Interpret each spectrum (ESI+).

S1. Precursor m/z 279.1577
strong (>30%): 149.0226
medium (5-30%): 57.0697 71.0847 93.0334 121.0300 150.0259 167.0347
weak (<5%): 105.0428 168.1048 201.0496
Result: Tentatively MEHP, CCCCC(CC)COC(=O)c1ccccc1C(=O)O (C16H22O4, [M+H]+). Class: Benzene and substituted derivatives. (p = 0.63). RT = 14.1 min.
Assigned peaks: m/z 57.0697 C4H9+; m/z 71.0847 C5H11+; m/z 93.0334 C6H5O+ (loss of C10H18O3); m/z 149.0226 C8H5O3+ (loss of C8H18O); m/z 167.0347 C8H7O4+ (loss of C8H16)
Candidates for C16H22O4 [M+H]+, with the chance of each: MEHP, CCCCC(CC)COC(=O)c1ccccc1C(=O)O, p=0.63; Octyl hydrogen phthalate, CCCCCCCCOC(=O)c1ccccc1C(=O)O, p=0.04; something else, p=0.33

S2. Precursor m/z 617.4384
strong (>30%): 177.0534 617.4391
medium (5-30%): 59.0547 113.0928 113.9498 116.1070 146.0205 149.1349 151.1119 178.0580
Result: Likely formula C37H60O7 ([M+H]+, ion C37H61O7+). (p = 0.70). RT = 13.9 min.
Assigned peaks: m/z 151.1119 C10H15O+; m/z 177.0534 C10H9O3+; m/z 617.4391 C37H61O7+ precursor
Candidates for C37H60O7 [M+H]+, with the chance of each: COc1cc(C=CC(=O)OCC2COC(=O)CCCCCCCCCCCCCCCCCCCCCCCO2)ccc1O, p=0.34; something else, p=0.66

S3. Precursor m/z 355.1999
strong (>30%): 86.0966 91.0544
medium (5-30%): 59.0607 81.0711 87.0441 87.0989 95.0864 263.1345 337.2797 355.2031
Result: Ion formula C21H27N2O3+; adduct and structure open. This scan alone may not settle the call. (p = 0.92). RT = 14.2 min.
Assigned peaks: m/z 59.0607 C2H7N2+; m/z 86.0966 C5H12N+; m/z 87.0441 C4H7O2+; m/z 91.0544 C7H7+; m/z 95.0864 C7H11+; m/z 355.2031 C21H27N2O3+ precursor

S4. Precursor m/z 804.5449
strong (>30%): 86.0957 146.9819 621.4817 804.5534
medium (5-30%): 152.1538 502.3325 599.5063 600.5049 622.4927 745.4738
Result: Likely formula C44H80NO8P ([M+Na]+, ion C44H80NNaO8P+). Class: Glycerophospholipids. (p = 0.82). RT = 15.8 min.
Assigned peaks: m/z 86.0957 C5H12N+; m/z 146.9819 C2H5NaO4P+; m/z 600.5049 C33H72NNaO4P+; m/z 745.4738 C41H71NaO8P+ (loss of C3H9N); m/z 804.5534 C44H80NNaO8P+ precursor

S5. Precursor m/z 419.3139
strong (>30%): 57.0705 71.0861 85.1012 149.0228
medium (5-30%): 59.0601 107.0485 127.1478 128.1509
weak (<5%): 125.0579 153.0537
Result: By mass alone: 127.1478 C9H19+, 85.1012 C6H13+, 71.0861 C5H11+, 59.0601 C2H7N2+, 57.0705 C4H9+. Formula: undetermined. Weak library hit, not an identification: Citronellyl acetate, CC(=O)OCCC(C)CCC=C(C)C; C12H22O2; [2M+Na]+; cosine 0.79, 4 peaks. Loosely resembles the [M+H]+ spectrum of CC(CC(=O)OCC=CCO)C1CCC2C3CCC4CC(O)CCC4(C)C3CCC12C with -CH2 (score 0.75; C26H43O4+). RT = 15.0 min

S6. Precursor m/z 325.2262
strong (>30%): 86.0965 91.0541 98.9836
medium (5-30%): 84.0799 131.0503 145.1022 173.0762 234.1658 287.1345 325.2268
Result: Ion formula C21H29N2O+; adduct and structure open. This scan alone may not settle the call. (p = 0.97). RT = 14.8 min.
Assigned peaks: m/z 84.0799 C5H10N+; m/z 86.0965 C5H12N+; m/z 91.0541 C7H7+; m/z 325.2268 C21H29N2O+ precursor

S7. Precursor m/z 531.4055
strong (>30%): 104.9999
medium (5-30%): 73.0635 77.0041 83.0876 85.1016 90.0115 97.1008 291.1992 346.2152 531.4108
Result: Likely CCCCCCCCCCCCOC(=O)CCSCCC(=O)OCCCCCCC(O)CCCCC or a close isomer (C30H58O5S, [M+H]+). (p = 0.82). RT = 15.6 min.
Assigned peaks: m/z 73.0635 C4H9O+; m/z 85.1016 C6H13+; m/z 97.1008 C7H13+; m/z 104.9999 C3H5O2S+; m/z 291.1992 C15H31O3S+; m/z 531.4108 C30H59O5S+ precursor
Candidates for C30H58O5S [M+H]+, with the chance of each: Didodecyl 3,3'-sulphinylbispropionate, CCCCCCCCCCCCOC(=O)CC[S+]([O-])CCC(=O)OCCCCCCCCCCCC, p=0.17; CCCCCCCCCCCCOC(=O)CCSCCC(=O)OCCCCCCC(O)CCCCC, p=0.14; CCCCCCCCCCCCOC(=O)CCSCCC(=O)OCCCCCCCCCCCCO (in silico), p=0.07; something else, p=0.62

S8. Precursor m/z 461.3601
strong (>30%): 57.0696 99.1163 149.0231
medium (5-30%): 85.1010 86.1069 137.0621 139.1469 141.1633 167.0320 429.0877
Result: Likely formula C29H48O4 ([M+H]+, ion C29H49O4+). (p = 0.81). RT = 16.0 min.
Assigned peaks: m/z 57.0696 C4H9+; m/z 85.1010 C6H13+; m/z 99.1163 C7H15+; m/z 139.1469 C10H19+; m/z 141.1633 C10H21+; m/z 149.0231 C8H5O3+

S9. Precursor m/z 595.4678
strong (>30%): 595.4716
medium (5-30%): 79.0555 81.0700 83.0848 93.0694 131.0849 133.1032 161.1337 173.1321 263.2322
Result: Ion formula probably C39H63O4+. Class: Glycerolipids. (p = 0.87). RT = 15.2 min.
Assigned peaks: m/z 81.0700 C6H9+; m/z 83.0848 C6H11+; m/z 93.0694 C7H9+; m/z 131.0849 C10H11+; m/z 173.1321 C13H17+; m/z 595.4716 C39H63O4+ precursor

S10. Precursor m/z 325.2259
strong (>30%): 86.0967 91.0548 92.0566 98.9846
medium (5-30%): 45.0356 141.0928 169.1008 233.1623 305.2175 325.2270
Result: Ion formula C21H29N2O+; adduct and structure open. This scan alone may not settle the call. (p = 0.97). RT = 13.7 min.
Assigned peaks: m/z 86.0967 C5H12N+; m/z 91.0548 C7H7+; m/z 169.1008 C13H13+ (loss of C8H16N2O); m/z 325.2270 C21H29N2O+ precursor

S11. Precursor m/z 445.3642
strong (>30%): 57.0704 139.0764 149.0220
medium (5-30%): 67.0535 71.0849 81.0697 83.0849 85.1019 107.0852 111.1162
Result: Ion formula probably C29H49O3+. (p = 0.59). RT = 16.0 min.
Assigned peaks: m/z 57.0704 C4H9+; m/z 67.0535 C5H7+; m/z 71.0849 C5H11+; m/z 81.0697 C6H9+; m/z 83.0849 C6H11+; m/z 85.1019 C6H13+; m/z 107.0852 C8H11+; m/z 111.1162 C8H15+; m/z 149.0220 C8H5O3+

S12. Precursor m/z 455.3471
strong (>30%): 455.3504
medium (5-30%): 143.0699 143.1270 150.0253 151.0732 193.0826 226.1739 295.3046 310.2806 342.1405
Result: Ion formula C28H48NaO3+; adduct and structure open. This ion alone may not settle the call. RT = 13.1 min

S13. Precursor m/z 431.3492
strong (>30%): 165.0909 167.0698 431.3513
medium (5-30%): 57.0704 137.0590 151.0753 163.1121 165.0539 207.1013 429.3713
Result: Ion formula probably C28H47O3+. (p = 0.78). RT = 15.5 min.
Assigned peaks: m/z 57.0704 C4H9+; m/z 137.0590 C8H9O2+; m/z 151.0753 C9H11O2+; m/z 163.1121 C11H15O+; m/z 165.0539 C9H9O3+; m/z 165.0909 C10H13O2+; m/z 167.0698 C9H11O3+; m/z 207.1013 C12H15O3+; m/z 431.3513 C28H47O3+ precursor
Candidates for C28H46O3 [M+H]+, with the chance of each: CC(=CCC1=C(O)C(C)=C(C)C(=O)C1=O)CCCC(C)CCCC(C)CCCC(C)C, p=0.09; CC1=C(C)C2=C(CCC(C)(CCCC(C)CCCC(C)CCCC(C)C)O2)C(=O)C1=O, p=0.07; COC1=C(CC=C(C)CCCC(C)CCCC(C)CCCC(C)C)C(=O)C(C)=CC1=O, p=0.04; Cc1c(O)cc2c(c1C)OC(C)(CCCC(C)CCCC(C)CCCC(C)C)CC2=O, p=0.03; something else, p=0.77

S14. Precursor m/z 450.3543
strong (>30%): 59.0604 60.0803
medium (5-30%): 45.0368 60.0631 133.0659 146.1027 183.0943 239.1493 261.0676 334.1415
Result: By mass alone: 60.0803 C3H10N+, 59.0604 C2H7N2+. Formula: undetermined. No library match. RT = 14.2 min

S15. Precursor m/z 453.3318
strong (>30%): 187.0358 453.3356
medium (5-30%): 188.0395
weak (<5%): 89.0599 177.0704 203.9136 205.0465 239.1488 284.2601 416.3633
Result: Ion formula probably C28H46NaO3+. (p = 0.58). RT = 15.4 min.
Assigned peaks: m/z 187.0358 C9H8NaO3+; m/z 453.3356 C28H46NaO3+ precursor
Candidates for C28H46O3 [M+Na]+, with the chance of each: Cc1c(O)cc2c(c1C=O)OC(C)(CCCC(C)CCCC(C)CCCC(C)C)CC2, p=0.11; Cc1cc(O)c(C=O)c2c1OC(C)(CCCC(C)CCCC(C)CCCC(C)C)CC2, p=0.10; CC(=O)c1c(O)ccc2c1OC(C)(CCCC(C)CCCC(C)CCCC(C)C)CC2, p=0.06; CC(=O)c1cc2c(cc1O)OC(C)(CCCC(C)CCCC(C)CCCC(C)C)CC2, p=0.04; something else, p=0.69

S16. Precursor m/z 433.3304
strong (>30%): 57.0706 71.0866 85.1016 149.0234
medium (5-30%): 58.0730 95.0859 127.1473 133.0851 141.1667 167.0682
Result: Ion formula probably C27H45O4+. (p = 0.80). RT = 15.3 min.
Assigned peaks: m/z 57.0706 C4H9+; m/z 71.0866 C5H11+; m/z 85.1016 C6H13+; m/z 95.0859 C7H11+; m/z 127.1473 C9H19+; m/z 149.0234 C8H5O3+

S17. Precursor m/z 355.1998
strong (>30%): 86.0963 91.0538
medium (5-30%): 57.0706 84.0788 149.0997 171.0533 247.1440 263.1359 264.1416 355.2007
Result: Ion formula probably C21H27N2O3+. This scan alone may not settle the call. (p = 0.83). RT = 14.9 min.
Assigned peaks: m/z 57.0706 C4H9+; m/z 86.0963 C5H12N+; m/z 91.0538 C7H7+; m/z 247.1440 C14H19N2O2+ (loss of C7H8O); m/z 355.2007 C21H27N2O3+ precursor

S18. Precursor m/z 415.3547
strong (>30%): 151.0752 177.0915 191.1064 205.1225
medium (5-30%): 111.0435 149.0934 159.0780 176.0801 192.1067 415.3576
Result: Ion formula probably C28H47O2+. (p = 0.55). RT = 13.2 min.
Assigned peaks: m/z 111.0435 C6H7O2+; m/z 151.0752 C9H11O2+; m/z 177.0915 C11H13O2+; m/z 191.1064 C12H15O2+; m/z 205.1225 C13H17O2+; m/z 415.3576 C28H47O2+ precursor
Candidates for C28H46O2 [M+H]+, with the chance of each: CC(=CCC1=CC(=O)C(C)=C(C)C1=O)CCCC(C)CCCC(C)CCCC(C)C, p=0.09; CC(C)=CCCC(C)CCCC(C)CCCC1(C)CCc2cc(O)c(C)c(C)c2O1, p=0.08; something else, p=0.83

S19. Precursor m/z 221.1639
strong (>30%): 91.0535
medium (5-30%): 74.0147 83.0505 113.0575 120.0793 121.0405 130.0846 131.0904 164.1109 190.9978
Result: Likely formula C13H20N2O ([M+H]+, ion C13H21N2O+). This scan alone may not settle the call. (p = 0.75). RT = 14.6 min.
Assigned peaks: m/z 91.0535 C7H7+ (loss of C6H14N2O); m/z 120.0793 C8H10N+ (loss of C5H11NO); m/z 121.0405 C6H5N2O+ (loss of C7H16)

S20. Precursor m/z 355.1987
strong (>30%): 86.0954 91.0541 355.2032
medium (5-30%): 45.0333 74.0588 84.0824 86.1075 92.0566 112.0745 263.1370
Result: Ion formula probably C21H27N2O3+. (p = 0.81). RT = 16.0 min.
Assigned peaks: m/z 45.0333 C2H5O+; m/z 74.0588 C3H8NO+; m/z 86.0954 C5H12N+; m/z 91.0541 C7H7+; m/z 112.0745 C6H10NO+; m/z 263.1370 C14H19N2O3+ (loss of C7H8); m/z 355.2032 C21H27N2O3+ precursor

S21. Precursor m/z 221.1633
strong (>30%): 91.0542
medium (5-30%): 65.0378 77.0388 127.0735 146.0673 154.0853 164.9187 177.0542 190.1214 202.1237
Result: Likely formula C13H20N2O ([M+H]+, ion C13H21N2O+). (p = 0.81). RT = 15.7 min.
Assigned peaks: m/z 65.0378 C5H5+ (loss of C8H16N2O); m/z 77.0388 C6H5+ (loss of C7H16N2O); m/z 91.0542 C7H7+ (loss of C6H14N2O); m/z 190.1214 C12H16NO+ (loss of CH5N)
Candidates for C13H20N2O [M+H]+, with the chance of each: 1-(4-benzylmorpholin-2-yl)-N-methylmethanamine, CNCC1CN(Cc2ccccc2)CCO1, p=0.16; CC1NCCN(Cc2ccccc2)CC1O (in silico), p=0.03; OCC1CCN(Cc2ccccc2)CCN1 (in silico), p=0.03; something else, p=0.78

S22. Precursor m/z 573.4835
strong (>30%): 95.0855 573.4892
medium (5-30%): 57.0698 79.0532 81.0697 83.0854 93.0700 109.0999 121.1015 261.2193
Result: Ion formula probably C37H65O4+. (p = 0.59). RT = 15.3 min.
Assigned peaks: m/z 57.0698 C4H9+; m/z 79.0532 C6H7+; m/z 81.0697 C6H9+; m/z 83.0854 C6H11+; m/z 93.0700 C7H9+; m/z 95.0855 C7H11+; m/z 109.0999 C8H13+; m/z 121.1015 C9H13+; m/z 261.2193 C18H29O+; m/z 573.4892 C37H65O4+ precursor

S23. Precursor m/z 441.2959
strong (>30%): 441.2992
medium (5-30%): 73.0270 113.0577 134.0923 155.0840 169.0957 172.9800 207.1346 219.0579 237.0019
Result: Ion formula probably C26H42NaO4+. This scan alone may not settle the call. RT = 15.1 min

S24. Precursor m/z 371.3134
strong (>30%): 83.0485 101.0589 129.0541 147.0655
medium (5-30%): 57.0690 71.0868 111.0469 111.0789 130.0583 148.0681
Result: Ion formula C22H43O4+; adduct and structure open. This scan alone may not settle the call. (p = 0.97). RT = 14.8 min.
Assigned peaks: m/z 57.0690 C4H9+; m/z 83.0485 C5H7O+; m/z 101.0589 C5H9O2+; m/z 129.0541 C6H9O3+; m/z 147.0655 C6H11O4+

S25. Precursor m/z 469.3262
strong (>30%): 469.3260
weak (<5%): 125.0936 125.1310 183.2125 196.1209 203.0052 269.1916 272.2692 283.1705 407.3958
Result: Ion formula probably C28H46NaO4+. This scan alone may not settle the call. RT = 15.6 min

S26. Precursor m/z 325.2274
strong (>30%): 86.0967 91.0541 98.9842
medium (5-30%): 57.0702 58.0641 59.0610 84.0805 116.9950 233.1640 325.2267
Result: [M]+ of C21H29N2O, probably Denatonium, CC[N+](CC)(CC(=O)Nc1c(C)cccc1C)Cc1ccccc1. (p = 0.85). RT = 16.1 min.
Assigned peaks: m/z 57.0702 C4H9+; m/z 58.0641 C3H8N+; m/z 59.0610 C2H7N2+; m/z 84.0805 C5H10N+; m/z 86.0967 C5H12N+; m/z 91.0541 C7H7+ benzyl/tropylium; m/z 233.1640 C14H21N2O+ (loss of C7H8); m/z 325.2267 C21H29N2O+ precursor
Candidates for C21H29N2O [M]+, with the chance of each: Denatonium, CC[N+](CC)(CC(=O)Nc1c(C)cccc1C)Cc1ccccc1, p=0.85; something else, p=0.15

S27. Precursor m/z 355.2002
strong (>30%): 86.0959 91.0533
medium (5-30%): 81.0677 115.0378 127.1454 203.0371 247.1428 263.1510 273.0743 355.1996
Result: Ion formula probably C21H27N2O3+. (p = 0.79). RT = 13.9 min.
Assigned peaks: m/z 86.0959 C5H12N+; m/z 91.0533 C7H7+; m/z 115.0378 C5H7O3+; m/z 247.1428 C14H19N2O2+ (loss of C7H8O); m/z 355.1996 C21H27N2O3+ precursor

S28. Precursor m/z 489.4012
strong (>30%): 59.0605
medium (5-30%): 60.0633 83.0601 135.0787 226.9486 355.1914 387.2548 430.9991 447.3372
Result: By mass alone: 83.0601 C4H7N2+, 59.0605 C2H7N2+. Ranked ion formulas (unconfirmed): C30H53N2O3+, score 0.09. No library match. RT = 15.6 min

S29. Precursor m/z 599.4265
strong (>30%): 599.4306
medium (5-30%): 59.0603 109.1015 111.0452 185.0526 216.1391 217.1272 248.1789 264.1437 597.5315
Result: Ion formula probably C35H60NaO6+. This scan alone may not settle the call. RT = 14.8 min

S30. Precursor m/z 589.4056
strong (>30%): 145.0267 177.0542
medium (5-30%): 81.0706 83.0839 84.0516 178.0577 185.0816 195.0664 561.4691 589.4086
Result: Ion formula probably C35H57O7+. This scan alone may not settle the call. (p = 0.79). RT = 13.2 min.
Assigned peaks: m/z 81.0706 C6H9+; m/z 177.0542 C10H9O3+; m/z 185.0816 C9H13O4+; m/z 589.4086 C35H57O7+ precursor
Candidates for C35H56O7 [M+H]+, with the chance of each: COc1cc(C=CC(=O)OCC2COC(=O)CCCCCCCCCCCCCCCCCCCCCO2)ccc1O, p=0.29; something else, p=0.71

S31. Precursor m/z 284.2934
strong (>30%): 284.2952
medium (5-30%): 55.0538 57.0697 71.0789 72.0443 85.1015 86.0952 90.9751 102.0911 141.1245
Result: Ion formula C18H38NO+; adduct and structure open. RT = 13.5 min

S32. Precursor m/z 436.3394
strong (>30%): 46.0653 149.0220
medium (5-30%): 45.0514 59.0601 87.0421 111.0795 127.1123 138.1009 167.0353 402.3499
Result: Ion formula probably C26H46NO4+. Class: Benzene and substituted derivatives. (p = 0.78). RT = 14.2 min.
Assigned peaks: m/z 46.0653 C2H8N+; m/z 111.0795 C7H11O+; m/z 127.1123 C8H15O+; m/z 149.0220 C8H5O3+
Candidates for C26H42O4 [M+NH4]+, with the chance of each: Dinonyl phthalate, CCCCCCCCCOC(=O)c1ccccc1C(=O)OCCCCCCCCC, p=0.11; 2-octadecoxycarbonylbenzoic acid, CCCCCCCCCCCCCCCCCCOC(=O)c1ccccc1C(=O)O, p=0.06; bis(2-ethylheptyl) benzene-1,2-dicarboxylate, CCCCCC(CC)COC(=O)c1ccccc1C(=O)OCC(CC)CCCCC, p=0.06; Octyl decyl phthalate, CCCCCCCCCCOC(=O)c1ccccc1C(=O)OCCCCCCCC, p=0.04; something else, p=0.73

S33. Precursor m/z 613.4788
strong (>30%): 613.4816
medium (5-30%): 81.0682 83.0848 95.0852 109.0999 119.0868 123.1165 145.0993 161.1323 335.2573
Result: Ion formula probably C39H65O5+. RT = 14.5 min

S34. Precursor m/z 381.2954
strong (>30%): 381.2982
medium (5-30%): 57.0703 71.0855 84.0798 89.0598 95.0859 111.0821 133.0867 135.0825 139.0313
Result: By mass alone: 95.0859 C7H11+, 89.0598 C4H9O2+, 84.0798 C5H10N+, 71.0855 C5H11+, 57.0703 C4H9+. Formula: undetermined. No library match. RT = 13.5 min

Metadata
Organism or sample type: Nepenthes x ventrata
Acquired on: Bruker Daltonics maXis series
Preparation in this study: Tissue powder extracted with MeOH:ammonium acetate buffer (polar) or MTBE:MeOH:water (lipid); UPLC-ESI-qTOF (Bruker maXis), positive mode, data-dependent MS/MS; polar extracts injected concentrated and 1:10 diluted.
Run details: time: 0 h; material: leaf blade; extract: non-polar (MTBE); treatment: untreated (no prey); method: diluted 1:10 injection, positive mode
Title: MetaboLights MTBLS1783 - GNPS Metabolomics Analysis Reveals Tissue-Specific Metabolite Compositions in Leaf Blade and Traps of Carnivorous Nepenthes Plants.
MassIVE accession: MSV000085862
